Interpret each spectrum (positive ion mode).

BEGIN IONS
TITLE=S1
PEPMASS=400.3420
85.028 20 C4H5O2+
86.030 1
97.103 1
144.096 1
145.103 1
149.011 1
239.240 1
257.248 1
261.162 1
299.164 2
341.269 4
342.285 1
357.231 1
400.343 100 C23H46NO4+ (precursor)
END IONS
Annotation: The ion is C23H46NO4+. Likely class: Fatty Acyls. This scan alone may not settle the call. Confidence 0.97. Eluted at 7.7 min.

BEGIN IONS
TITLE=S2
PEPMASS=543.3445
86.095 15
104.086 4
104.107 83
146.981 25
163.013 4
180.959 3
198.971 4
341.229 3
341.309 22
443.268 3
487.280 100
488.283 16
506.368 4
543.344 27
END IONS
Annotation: Neutral losses: C4H8 to 487.280. By mass alone: 104.107 C5H14NO+. Eluted at 8.2 min.

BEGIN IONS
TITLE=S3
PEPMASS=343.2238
91.052 11
157.101 8 C12H13+
183.114 8
213.167 9
227.162 8 C13H23O3+
285.224 11
303.069 10
303.233 23
304.235 13
325.212 100 C20H30NaO2+ (H2O lost)
326.221 15 C20H31NaO2+•
327.237 11
327.276 8
341.176 17
END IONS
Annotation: Ion C20H32NaO3+, likely [M+Na]+ of C20H32O3; structure open. Confidence 0.74. Eluted at 7.8 min.
Structure candidates for C20H32O3 [M+Na]+, most likely first: C=CC(C)(O)CCC1C(=C)CCC2C(C)(C(=O)O)CCCC12C (0.14) | C=CC(C)(O)CCC1=C(C)CCC2C(C)(C(=O)O)CCCC12C (0.03) | something else (0.83)

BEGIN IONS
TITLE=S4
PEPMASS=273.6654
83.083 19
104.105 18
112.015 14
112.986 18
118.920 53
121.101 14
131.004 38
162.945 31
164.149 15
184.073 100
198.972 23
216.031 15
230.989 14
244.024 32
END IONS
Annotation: Reads as inorganic or metal-containing ion. This scan alone may not settle the call. Confidence 0.78. Eluted at 7.8 min.

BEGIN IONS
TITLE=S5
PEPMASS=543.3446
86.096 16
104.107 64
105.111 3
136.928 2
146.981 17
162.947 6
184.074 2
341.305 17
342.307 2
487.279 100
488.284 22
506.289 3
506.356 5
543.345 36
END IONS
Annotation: By mass alone: 104.107 C5H14NO+, 86.096 C5H12N+. Eluted at 8.2 min.

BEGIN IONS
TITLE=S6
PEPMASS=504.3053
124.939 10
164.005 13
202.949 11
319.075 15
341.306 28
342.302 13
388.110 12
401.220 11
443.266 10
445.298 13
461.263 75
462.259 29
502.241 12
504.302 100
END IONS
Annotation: Tentatively the lipid LPE 18:0 (C23H48NO7P, [M+Na]+). Eluted at 8.1 min.

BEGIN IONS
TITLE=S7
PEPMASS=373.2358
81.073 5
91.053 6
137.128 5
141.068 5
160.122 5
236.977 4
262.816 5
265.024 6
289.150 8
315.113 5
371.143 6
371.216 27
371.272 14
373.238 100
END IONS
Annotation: By mass alone: 91.053 C7H7+. Eluted at 7.8 min.

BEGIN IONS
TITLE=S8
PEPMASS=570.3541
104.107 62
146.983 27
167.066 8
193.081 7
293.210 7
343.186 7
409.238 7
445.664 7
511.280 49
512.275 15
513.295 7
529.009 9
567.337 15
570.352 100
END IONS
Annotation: The ion is C28H54NNaO7P+. This scan alone may not settle the call. Eluted at 7.8 min.

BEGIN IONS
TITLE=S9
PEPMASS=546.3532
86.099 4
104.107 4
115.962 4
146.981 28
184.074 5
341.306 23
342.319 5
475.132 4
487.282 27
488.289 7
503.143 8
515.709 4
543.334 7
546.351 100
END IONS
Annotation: Ion C26H54NNaO7P+, likely [M+Na]+ of C26H54NO7P; structure open. Eluted at 8.1 min.

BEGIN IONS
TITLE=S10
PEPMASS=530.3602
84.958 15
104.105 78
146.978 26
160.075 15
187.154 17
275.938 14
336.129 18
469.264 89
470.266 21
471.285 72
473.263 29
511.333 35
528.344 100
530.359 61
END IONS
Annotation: Ion formula probably C28H53NO6P+. Much of the strong signal is not assigned to this ion. Eluted at 7.8 min.

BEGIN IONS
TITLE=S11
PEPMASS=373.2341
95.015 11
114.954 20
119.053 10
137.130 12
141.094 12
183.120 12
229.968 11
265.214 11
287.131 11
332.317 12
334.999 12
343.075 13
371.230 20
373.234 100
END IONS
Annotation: Ion formula probably C21H34NaO4+. This scan alone may not settle the call. Eluted at 8.1 min.

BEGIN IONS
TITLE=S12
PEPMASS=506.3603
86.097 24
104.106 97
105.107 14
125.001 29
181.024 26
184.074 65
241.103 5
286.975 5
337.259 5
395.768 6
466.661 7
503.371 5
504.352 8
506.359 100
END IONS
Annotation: The ion is C26H53NO6P+. This scan alone may not settle the call. Eluted at 7.8 min.

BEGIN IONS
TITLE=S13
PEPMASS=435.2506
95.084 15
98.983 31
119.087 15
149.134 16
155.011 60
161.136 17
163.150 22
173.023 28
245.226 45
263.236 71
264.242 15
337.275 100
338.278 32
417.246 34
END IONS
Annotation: The ion is C21H40O7P+. This scan alone may not settle the call. Eluted at 7.7 min.

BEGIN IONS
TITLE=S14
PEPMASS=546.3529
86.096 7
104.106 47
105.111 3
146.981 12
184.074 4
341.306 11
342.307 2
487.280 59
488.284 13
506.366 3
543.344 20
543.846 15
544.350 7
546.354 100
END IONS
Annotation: Tentatively the lipid LPC 18:0 (C26H54NO7P, [M+Na]+). Eluted at 8.2 min.

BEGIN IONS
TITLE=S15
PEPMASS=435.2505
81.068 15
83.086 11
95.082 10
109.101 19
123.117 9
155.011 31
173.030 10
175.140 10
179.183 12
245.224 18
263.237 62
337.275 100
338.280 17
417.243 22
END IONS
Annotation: The ion is C21H40O7P+. This scan alone may not settle the call. Eluted at 7.7 min.

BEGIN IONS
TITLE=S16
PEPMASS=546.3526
85.101 4 C6H13+
86.095 6 C5H12N+
124.997 5
146.981 39 C2H5NaO4P+
184.070 6
240.098 4
341.305 32 C21H41O3+
342.308 8
364.024 3
487.277 28 C23H45NaO7P+ (C3H9N lost)
488.289 9
543.341 12
543.852 14
546.353 100
END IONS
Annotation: Probably LPC 18:0, C26H54NO7P, as [M+Na]+. Confidence 0.74. Eluted at 8.0 min.

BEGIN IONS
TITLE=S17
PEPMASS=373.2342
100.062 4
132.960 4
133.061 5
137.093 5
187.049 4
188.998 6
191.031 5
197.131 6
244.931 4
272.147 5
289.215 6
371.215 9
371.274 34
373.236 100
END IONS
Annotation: No annotation. Eluted at 7.9 min.

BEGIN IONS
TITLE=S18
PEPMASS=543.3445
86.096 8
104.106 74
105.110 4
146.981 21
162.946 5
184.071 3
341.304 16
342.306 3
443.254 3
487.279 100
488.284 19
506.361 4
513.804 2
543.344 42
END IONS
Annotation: By mass alone: 104.106 C5H14NO+, 86.096 C5H12N+. Eluted at 8.2 min.

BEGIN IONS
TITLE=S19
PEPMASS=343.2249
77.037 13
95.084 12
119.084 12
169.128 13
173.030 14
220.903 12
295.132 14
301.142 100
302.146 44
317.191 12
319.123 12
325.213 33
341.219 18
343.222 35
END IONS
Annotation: The ion is C20H32NaO3+. This scan alone may not settle the call. Much of the strong signal is not assigned to this ion. Eluted at 7.8 min.

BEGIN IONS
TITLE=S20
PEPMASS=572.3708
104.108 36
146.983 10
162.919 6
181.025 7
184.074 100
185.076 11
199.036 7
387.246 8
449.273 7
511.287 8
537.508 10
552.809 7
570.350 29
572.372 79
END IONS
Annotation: The ion is C30H55NO7P+. Eluted at 7.7 min.

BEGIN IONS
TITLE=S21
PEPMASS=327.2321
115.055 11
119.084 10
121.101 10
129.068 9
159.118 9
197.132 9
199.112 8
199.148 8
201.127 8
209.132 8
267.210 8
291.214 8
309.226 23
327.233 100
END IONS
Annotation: Neutral losses: C2H4O2 to 267.210. Eluted at 8.0 min.

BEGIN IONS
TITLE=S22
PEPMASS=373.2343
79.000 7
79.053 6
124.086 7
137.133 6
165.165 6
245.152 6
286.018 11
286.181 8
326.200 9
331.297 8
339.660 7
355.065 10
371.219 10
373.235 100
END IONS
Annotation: Ion formula probably C21H34NaO4+. This scan alone may not settle the call. Eluted at 8.0 min.

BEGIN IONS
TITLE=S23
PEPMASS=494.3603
83.084 5
85.102 5
86.097 10 C5H12N+
104.106 50 C5H14NO+
124.999 28 C2H6O4P+
166.065 7
181.025 16 C5H10O5P+
184.073 82 C5H15NO4P+
185.077 11
233.119 5
261.102 6
353.301 5
481.370 6
494.358 100 C25H53NO6P+ (precursor)
END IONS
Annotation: Ion C25H53NO6P+, likely [M+H]+ of C25H52NO6P; structure open. Likely class: Glycerophospholipids. Confidence 0.91. Eluted at 7.9 min.

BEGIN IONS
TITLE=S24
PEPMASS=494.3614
86.097 27 C5H12N+
104.105 71
125.000 13 C2H6O4P+
181.025 9 C5H10O5P+
184.072 89 C5H15NO4P+
229.052 7
240.104 20
244.927 8
257.093 7 C12H18O4P+
293.837 7
318.326 10
412.315 7 C20H47NO5P+ (C5H6O lost)
491.320 8
494.361 100 C25H53NO6P+ (precursor)
END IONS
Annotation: Ion formula probably C25H53NO6P+. Likely class: Glycerophospholipids. Confidence 0.80. Eluted at 8.0 min.

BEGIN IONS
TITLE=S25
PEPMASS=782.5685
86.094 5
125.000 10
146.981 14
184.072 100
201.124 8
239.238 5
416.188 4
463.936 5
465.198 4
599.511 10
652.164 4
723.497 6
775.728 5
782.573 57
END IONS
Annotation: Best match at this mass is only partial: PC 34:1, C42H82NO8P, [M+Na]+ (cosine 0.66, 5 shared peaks). Eluted at 7.9 min.

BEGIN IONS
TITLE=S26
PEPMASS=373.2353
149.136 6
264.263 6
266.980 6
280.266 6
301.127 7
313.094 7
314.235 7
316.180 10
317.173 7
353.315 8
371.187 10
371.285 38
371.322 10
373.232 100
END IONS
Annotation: Ion formula probably C21H34NaO4+. This scan alone may not settle the call. Eluted at 7.9 min.

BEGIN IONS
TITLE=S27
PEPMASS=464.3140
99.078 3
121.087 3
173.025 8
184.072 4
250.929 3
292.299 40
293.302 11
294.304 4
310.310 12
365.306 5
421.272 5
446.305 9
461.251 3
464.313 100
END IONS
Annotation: Ion C23H47NO6P+, likely [M+H]+ of C23H46NO6P; structure open. Eluted at 7.7 min.

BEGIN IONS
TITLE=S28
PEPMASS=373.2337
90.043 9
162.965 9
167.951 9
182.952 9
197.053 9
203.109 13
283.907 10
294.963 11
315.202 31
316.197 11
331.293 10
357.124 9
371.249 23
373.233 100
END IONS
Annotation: Ion formula probably C21H34NaO4+. This scan alone may not settle the call. Eluted at 8.1 min.

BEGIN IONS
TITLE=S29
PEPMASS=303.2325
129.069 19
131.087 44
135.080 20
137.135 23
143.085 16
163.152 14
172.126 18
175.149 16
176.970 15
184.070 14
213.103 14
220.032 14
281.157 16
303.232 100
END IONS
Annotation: By mass alone: 143.085 C11H11+, 135.080 C9H11O+, 129.069 C10H9+. Eluted at 7.7 min.

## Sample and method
Species: Homo sapiens
Mass spectrometer: maXis 4G
Preparation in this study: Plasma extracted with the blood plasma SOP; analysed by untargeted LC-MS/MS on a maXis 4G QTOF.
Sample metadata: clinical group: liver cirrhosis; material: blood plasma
Data set: Nobel twin study blood plasma
Tags: blood, serum, twins, NAFLD, Cirrhosis
